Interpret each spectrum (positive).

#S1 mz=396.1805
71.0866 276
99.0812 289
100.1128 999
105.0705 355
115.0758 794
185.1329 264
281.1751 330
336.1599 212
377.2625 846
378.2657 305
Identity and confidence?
Best ion formula, uncertain: C23H26NO5+. A better scan would help confirm this. Eluted at 12.2 min.
Annotated peaks: 71.0866 C5H11+; 99.0812 C6H11O+; 100.1128 C6H14N+; 105.0705 C8H9+; 115.0758 C6H11O2+; 185.1329 C14H17+; 336.1599 C21H22NO3+ (loss of C2H4O2)

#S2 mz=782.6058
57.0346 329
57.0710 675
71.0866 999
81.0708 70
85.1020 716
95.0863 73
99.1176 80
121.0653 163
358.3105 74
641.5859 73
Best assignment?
Best ion formula, uncertain: C45H85NO7P+. Class: Glycerophospholipids. Eluted at 12.3 min.
Annotated peaks: 57.0346 C3H5O+; 57.0710 C4H9+; 71.0866 C5H11+; 81.0708 C6H9+; 85.1020 C6H13+; 95.0863 C7H11+; 99.1176 C7H15+; 358.3105 C24H40NO+; 641.5859 C43H77O3+ (loss of C2H8NO4P)

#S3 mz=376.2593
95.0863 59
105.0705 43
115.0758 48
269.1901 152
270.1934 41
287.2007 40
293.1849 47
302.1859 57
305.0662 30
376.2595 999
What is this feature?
C21H34N3O3+; most likely C21H33N3O3 as [M+H]+. No structure assigned. A better scan would help confirm this. Eluted at 12.3 min.
Ranked candidates for C21H33N3O3 [M+H]+: 0.32 CC(C)(C)C(=O)Nc1cc(NC(=O)C(C)(C)C)cc(NC(=O)C(C)(C)C)c1; 0.68 none of these
Annotated peaks: 95.0863 C7H11+; 105.0705 C8H9+; 115.0758 C6H11O2+; 269.1901 C19H25O+ (loss of C2H9N3O2); 287.2007 C19H27O2+ (loss of C2H7N3O); 302.1859 C17H24N3O2+ (loss of C4H10O); 376.2595 C21H34N3O3+ (precursor)

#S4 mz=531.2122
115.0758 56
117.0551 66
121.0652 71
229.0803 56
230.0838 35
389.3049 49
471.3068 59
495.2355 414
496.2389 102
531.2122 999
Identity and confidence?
C27H37ClNaO7+; most likely C27H37ClO7 as [M+Na]+. No structure assigned. Another ion of the same compound would help confirm this. Eluted at 12.3 min.
Annotated peaks: 115.0758 C6H11O2+; 117.0551 C5H9O3+; 495.2355 C27H36NaO7+ (loss of HCl); 531.2122 C27H37ClNaO7+ (precursor)

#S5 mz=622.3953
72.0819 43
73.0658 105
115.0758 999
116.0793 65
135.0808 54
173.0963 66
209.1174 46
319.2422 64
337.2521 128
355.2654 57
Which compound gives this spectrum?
Best ion formula, uncertain: C34H56NO9+. Eluted at 12.3 min.
Annotated peaks: 72.0819 C4H10N+; 73.0658 C4H9O+; 115.0758 C6H11O2+; 173.0963 C12H13O+; 209.1174 C12H17O3+; 319.2422 C24H31+; 337.2521 C24H33O+; 355.2654 C24H35O2+

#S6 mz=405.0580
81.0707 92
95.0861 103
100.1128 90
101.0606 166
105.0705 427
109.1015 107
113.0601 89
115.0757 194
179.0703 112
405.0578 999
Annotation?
Best ion formula, uncertain: C20H14NaO8+. A better scan would help confirm this. Eluted at 12.3 min.

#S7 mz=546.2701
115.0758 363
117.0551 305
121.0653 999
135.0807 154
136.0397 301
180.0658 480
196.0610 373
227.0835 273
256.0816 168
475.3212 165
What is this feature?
C29H40NO9+; most likely C29H39NO9 as [M+H]+. No structure assigned. A better scan would help confirm this. Eluted at 12.3 min.
Annotated peaks: 115.0758 C6H11O2+; 117.0551 C5H9O3+; 136.0397 C7H6NO2+; 180.0658 C9H10NO3+; 196.0610 C9H10NO4+; 256.0816 C11H14NO6+

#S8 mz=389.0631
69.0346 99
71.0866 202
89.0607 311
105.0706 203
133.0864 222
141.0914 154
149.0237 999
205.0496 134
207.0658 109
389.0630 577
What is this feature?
C17H18KO8+; most likely C17H18O8 as [M+K]+. No structure assigned. A better scan would help confirm this. Eluted at 12.3 min.
Annotated peaks: 69.0346 C4H5O+; 71.0866 C5H11+; 89.0607 C4H9O2+; 105.0706 C8H9+; 133.0864 C6H13O3+; 141.0914 C8H13O2+; 149.0237 C8H5O3+; 205.0496 C11H9O4+ (loss of C6H9KO4); 207.0658 C11H11O4+ (loss of C6H7KO4); 389.0630 C17H18KO8+ (precursor)

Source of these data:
Organism or sample type: Fusarium fujikuroi
Instrument: Q Exactive
Run details: material: culture extract; medium: low-nitrogen ICI medium (6 mM NH4NO3); treatment: conditioned medium of R. solanacearum GMI1000 (ralsolamycin producer)
Title: Fusarium
MassIVE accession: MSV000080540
